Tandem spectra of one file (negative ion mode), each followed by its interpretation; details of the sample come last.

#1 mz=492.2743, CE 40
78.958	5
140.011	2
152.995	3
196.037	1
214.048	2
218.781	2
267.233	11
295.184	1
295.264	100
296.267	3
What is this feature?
Ion formula C23H43NO8P-; adduct and structure open. A better scan would help confirm this. The spectrum may be mixed. Eluted at 590 s.

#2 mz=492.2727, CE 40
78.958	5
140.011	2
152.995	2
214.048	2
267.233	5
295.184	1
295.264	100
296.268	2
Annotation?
Best ion formula, uncertain: C23H43NO8P-. Estimated probability 0.64. The spectrum may be mixed. Eluted at 591 s.
Annotated peaks: 295.264 C19H35O2-; 267.233 C17H31O2-; 78.958 O3P-
Ranked candidates for C23H44NO8P [M-H]-: CCCCCCC=CCCCCCCCC(=O)NCCOP(=O)(O)OCC(O)COC(C)=O, p=7%; CCCCC=CCCCCCCCC(=O)NCCOP(=O)(O)OCC(O)COC(=O)CCC, p=3%; CCCCCCCCC=CCCCCCCCC(=O)OCCOP(=O)(O)OCC(N)C(=O)O, p=3%; none of these, p=87%

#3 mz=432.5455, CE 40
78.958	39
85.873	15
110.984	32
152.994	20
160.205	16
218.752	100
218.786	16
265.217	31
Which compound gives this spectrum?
Reads as inorganic or metal-containing ion. Estimated probability 0.80. Eluted at 590 s.

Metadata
Sample origin: Edwardsiella tarda
Acquired on: Agilent 6470A
Preparation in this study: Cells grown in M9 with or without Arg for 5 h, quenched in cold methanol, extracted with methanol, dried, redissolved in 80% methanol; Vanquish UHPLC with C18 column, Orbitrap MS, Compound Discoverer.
Time: 5 h
Material: Bacterial cells
Medium: M9 minimal medium
Strain: ATCC 15947
Treatment: control (no arginine)
Dataset: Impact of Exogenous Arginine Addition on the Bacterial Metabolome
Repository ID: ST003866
